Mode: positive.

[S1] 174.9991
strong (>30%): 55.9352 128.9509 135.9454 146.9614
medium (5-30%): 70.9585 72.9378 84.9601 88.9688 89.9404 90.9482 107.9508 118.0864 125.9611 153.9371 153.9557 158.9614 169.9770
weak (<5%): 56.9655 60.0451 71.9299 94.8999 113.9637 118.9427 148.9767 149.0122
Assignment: Reads as inorganic or metal-containing ion. (p = 0.80). Observed at 223 s.

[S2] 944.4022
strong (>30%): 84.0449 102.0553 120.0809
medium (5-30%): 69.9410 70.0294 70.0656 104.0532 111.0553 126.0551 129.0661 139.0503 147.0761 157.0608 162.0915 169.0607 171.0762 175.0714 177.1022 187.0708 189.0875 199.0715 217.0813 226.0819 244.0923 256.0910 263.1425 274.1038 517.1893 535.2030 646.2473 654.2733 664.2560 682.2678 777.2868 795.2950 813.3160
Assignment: Low-mass fragments fit 171.0762 C7H11N2O3+, 169.0607 C7H9N2O3+, 157.0608 C6H9N2O3+, 147.0761 C5H11N2O3+, 139.0503 C6H7N2O2+, 129.0661 C5H9N2O2+, 120.0809 C8H10N+, 111.0553 C5H7N2O+, 102.0553 C4H8NO2+, 84.0449 C4H6NO+, 70.0656 C4H8N+, 70.0294 C3H4NO+. Observed at 227 s.

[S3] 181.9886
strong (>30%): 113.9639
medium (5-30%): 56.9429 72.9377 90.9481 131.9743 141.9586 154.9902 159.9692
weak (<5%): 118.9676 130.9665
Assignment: Reads as inorganic or metal-containing ion. (p = 0.80). Observed at 221 s.

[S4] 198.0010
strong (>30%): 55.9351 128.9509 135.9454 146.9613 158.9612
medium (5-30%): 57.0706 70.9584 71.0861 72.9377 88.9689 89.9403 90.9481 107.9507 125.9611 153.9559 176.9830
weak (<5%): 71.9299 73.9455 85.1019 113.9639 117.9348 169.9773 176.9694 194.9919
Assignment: Reads as inorganic or metal-containing ion. (p = 0.80). Observed at 183 s.

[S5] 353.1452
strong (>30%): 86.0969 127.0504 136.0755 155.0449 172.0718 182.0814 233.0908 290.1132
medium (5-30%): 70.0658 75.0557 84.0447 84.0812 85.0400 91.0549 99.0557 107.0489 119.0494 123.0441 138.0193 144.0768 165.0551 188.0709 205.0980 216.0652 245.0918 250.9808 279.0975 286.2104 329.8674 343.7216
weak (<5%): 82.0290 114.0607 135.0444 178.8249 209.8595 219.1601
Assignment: C15H21N4O6+; most likely C15H20N4O6 as [M+H]+. No structure assigned. (p = 0.76). Observed at 38 s.
Chance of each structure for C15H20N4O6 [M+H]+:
- Asn-Gly-Tyr, NC(=O)CC(N)C(=O)NCC(=O)NC(Cc1ccc(O)cc1)C(=O)O (0.17)
- Gly-Asn-Tyr, NCC(=O)NC(CC(N)=O)C(=O)NC(Cc1ccc(O)cc1)C(=O)O (0.13)
- NCC(=O)NCC(=O)NCC(=O)NC(Cc1ccc(O)cc1)C(=O)O (0.12)
- something else (0.58)
Fragment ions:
- 70.0658 C4H8N+
- 75.0557 C2H7N2O+
- 82.0290 C4H4NO+
- 84.0447 C4H6NO+
- 84.0812 C5H10N+
- 85.0400 C3H5N2O+
- 86.0969 C5H12N+
- 91.0549 C7H7+
- 99.0557 C4H7N2O+
- 107.0489 C7H7O+
- 119.0494 C8H7O+
- 123.0441 C7H7O2+
- 127.0504 C5H7N2O2+
- 135.0444 C8H7O2+
- 136.0755 C8H10NO+
- 138.0193 C6H4NO3+
- 144.0768 C5H10N3O2+
- 155.0449 C6H7N2O3+ (loss of C9H14N2O3)
- 165.0551 C9H9O3+ (loss of C6H12N4O3)
- 172.0718 C6H10N3O3+ (loss of C9H11NO3)
- 182.0814 C9H12NO3+ (loss of C6H9N3O3)
- 188.0709 C11H10NO2+ (loss of C4H11N3O4)
- 205.0980 C11H13N2O2+ (loss of C4H8N2O4)
- 219.1601 C12H19N4+ (loss of C3H2O6)
- 245.0918 C13H13N2O3+ (loss of C2H8N2O3)
- 279.0975 C13H15N2O5+ (loss of C2H6N2O)
- 290.1132 C14H16N3O4+ (loss of CH5NO2)

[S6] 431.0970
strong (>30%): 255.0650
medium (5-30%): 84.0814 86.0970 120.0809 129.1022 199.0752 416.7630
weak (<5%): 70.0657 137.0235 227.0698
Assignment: Losses from the precursor: C6H8O6 to 255.0650. Low-mass fragments fit 120.0809 C8H10N+, 86.0970 C5H12N+, 84.0814 C5H10N+. Formula candidates: C15H20N4O9P+ 0.15. Observed at 195 s.

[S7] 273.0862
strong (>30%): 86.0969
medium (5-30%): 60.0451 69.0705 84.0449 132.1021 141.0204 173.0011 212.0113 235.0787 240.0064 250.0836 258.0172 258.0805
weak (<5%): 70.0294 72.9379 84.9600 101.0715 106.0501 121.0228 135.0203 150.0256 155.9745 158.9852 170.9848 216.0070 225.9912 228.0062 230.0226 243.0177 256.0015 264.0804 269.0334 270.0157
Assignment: Low-mass fragments fit 86.0969 C5H12N+, 84.0449 C4H6NO+, 69.0705 C5H9+, 60.0451 C2H6NO+. Formula candidates: C14H13N2O4+ 0.15. Observed at 57 s.

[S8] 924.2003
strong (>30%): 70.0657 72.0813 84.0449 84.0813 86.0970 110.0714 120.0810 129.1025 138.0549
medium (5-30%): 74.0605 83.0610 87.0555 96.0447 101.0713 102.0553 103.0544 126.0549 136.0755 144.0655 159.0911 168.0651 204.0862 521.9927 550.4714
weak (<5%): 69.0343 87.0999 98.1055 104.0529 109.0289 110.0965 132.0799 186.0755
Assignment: Low-mass fragments fit 144.0655 C6H10NO3+, 129.1025 C6H13N2O+, 120.0810 C8H10N+, 110.0714 C5H8N3+, 103.0544 C8H7+, 102.0553 C4H8NO2+, 101.0713 C4H9N2O+, 96.0447 C5H6NO+, 87.0555 C3H7N2O+, 86.0970 C5H12N+, 84.0813 C5H10N+, 84.0449 C4H6NO+, 83.0610 C4H7N2+, 74.0605 C3H8NO+, 72.0813 C4H10N+, 70.0657 C4H8N+. Observed at 310 s.

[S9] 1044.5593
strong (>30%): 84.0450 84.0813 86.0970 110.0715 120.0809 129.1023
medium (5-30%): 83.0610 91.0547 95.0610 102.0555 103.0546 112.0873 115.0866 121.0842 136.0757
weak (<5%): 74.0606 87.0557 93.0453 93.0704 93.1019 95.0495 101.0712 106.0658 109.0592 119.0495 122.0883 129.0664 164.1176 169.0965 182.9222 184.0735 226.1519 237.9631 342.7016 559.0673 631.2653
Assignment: Low-mass fragments fit 120.0809 C8H10N+, 115.0866 C5H11N2O+, 112.0873 C5H10N3+, 110.0715 C5H8N3+, 103.0546 C8H7+, 102.0555 C4H8NO2+, 95.0610 C5H7N2+, 91.0547 C7H7+, 86.0970 C5H12N+, 84.0813 C5H10N+, 84.0450 C4H6NO+, 83.0610 C4H7N2+. Observed at 288 s.

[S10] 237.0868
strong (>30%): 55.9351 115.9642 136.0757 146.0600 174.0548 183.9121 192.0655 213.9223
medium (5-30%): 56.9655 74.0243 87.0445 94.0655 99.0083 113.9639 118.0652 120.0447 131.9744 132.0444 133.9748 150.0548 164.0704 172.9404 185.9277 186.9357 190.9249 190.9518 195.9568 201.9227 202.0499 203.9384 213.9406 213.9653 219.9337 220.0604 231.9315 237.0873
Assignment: Tentatively Formylkynurenine, NC(CC(=O)c1ccccc1NC=O)C(=O)O (C11H12N2O4, [M+H]+). Much of the strong signal is not assigned to this ion. Observed at 46 s.

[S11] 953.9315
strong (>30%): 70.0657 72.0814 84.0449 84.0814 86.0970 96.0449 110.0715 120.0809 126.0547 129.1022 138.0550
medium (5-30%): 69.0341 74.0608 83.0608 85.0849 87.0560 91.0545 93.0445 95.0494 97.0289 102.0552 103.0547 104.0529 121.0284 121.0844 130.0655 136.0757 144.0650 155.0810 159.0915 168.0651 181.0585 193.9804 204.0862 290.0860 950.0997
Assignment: Low-mass fragments fit 159.0915 C10H11N2+, 130.0655 C9H8N+, 120.0809 C8H10N+, 110.0715 C5H8N3+, 103.0547 C8H7+, 102.0552 C4H8NO2+, 97.0289 C5H5O2+, 96.0449 C5H6NO+, 95.0494 C6H7O+, 93.0445 C5H5N2+, 91.0545 C7H7+, 87.0560 C3H7N2O+, 86.0970 C5H12N+, 84.0814 C5H10N+, 84.0449 C4H6NO+, 83.0608 C4H7N2+, 74.0608 C3H8NO+, 72.0814 C4H10N+, 70.0657 C4H8N+, 69.0341 C4H5O+. Observed at 307 s.

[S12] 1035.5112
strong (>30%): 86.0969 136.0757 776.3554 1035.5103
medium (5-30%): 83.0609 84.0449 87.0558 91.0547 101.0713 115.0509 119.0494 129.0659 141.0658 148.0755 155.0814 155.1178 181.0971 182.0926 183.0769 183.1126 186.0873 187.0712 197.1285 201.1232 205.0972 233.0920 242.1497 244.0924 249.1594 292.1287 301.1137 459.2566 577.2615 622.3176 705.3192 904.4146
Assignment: Low-mass fragments fit 141.0658 C6H9N2O2+, 129.0659 C5H9N2O2+, 115.0509 C4H7N2O2+, 101.0713 C4H9N2O+, 91.0547 C7H7+, 87.0558 C3H7N2O+, 86.0969 C5H12N+, 84.0449 C4H6NO+, 83.0609 C4H7N2+. Observed at 208 s.

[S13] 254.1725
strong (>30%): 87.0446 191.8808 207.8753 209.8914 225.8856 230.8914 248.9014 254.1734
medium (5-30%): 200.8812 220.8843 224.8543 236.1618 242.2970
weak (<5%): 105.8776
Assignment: Tentative composition C12H25NNaO3+. Another ion of the same compound would help confirm this. Much of the strong signal is not assigned to this ion. Observed at 299 s.

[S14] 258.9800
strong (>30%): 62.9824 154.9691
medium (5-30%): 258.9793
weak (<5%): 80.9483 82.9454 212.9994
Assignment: Reads as inorganic or metal-containing ion. (p = 0.80). Observed at 28 s.

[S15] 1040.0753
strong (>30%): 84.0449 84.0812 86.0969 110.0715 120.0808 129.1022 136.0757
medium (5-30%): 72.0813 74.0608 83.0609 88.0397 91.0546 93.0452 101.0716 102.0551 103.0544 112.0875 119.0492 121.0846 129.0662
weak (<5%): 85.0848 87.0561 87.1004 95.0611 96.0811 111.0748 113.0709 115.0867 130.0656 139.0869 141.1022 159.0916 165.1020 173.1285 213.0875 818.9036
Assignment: Low-mass fragments fit 129.0662 C5H9N2O2+, 120.0808 C8H10N+, 110.0715 C5H8N3+, 103.0544 C8H7+, 102.0551 C4H8NO2+, 101.0716 C4H9N2O+, 93.0452 C5H5N2+, 91.0546 C7H7+, 88.0397 C3H6NO2+, 86.0969 C5H12N+, 84.0812 C5H10N+, 84.0449 C4H6NO+, 83.0609 C4H7N2+, 74.0608 C3H8NO+, 72.0813 C4H10N+. Observed at 289 s.

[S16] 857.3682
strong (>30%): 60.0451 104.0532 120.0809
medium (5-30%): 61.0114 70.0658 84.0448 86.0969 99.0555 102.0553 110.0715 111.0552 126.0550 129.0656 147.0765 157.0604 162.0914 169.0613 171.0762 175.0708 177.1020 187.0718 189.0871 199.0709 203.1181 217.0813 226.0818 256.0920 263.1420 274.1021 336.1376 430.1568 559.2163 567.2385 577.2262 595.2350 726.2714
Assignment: Low-mass fragments fit 171.0762 C7H11N2O3+, 169.0613 C7H9N2O3+, 147.0765 C5H11N2O3+, 129.0656 C5H9N2O2+, 120.0809 C8H10N+, 111.0552 C5H7N2O+, 110.0715 C5H8N3+, 102.0553 C4H8NO2+, 99.0555 C4H7N2O+, 86.0969 C5H12N+, 84.0448 C4H6NO+, 70.0658 C4H8N+, 60.0451 C2H6NO+. Observed at 228 s.

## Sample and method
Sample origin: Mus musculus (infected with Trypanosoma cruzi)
Mass spectrometer: Q Exactive
Study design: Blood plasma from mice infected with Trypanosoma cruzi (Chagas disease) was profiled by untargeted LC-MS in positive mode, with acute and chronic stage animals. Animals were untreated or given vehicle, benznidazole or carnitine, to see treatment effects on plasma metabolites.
Latitude and longitude as deposited: 35.19 N, 97.44 W
Method: polar C18, positive mode, Q Exactive
Material: blood plasma
Extract: methanol (100%)
Treatment: vehicle
Health: acute Chagas disease
Data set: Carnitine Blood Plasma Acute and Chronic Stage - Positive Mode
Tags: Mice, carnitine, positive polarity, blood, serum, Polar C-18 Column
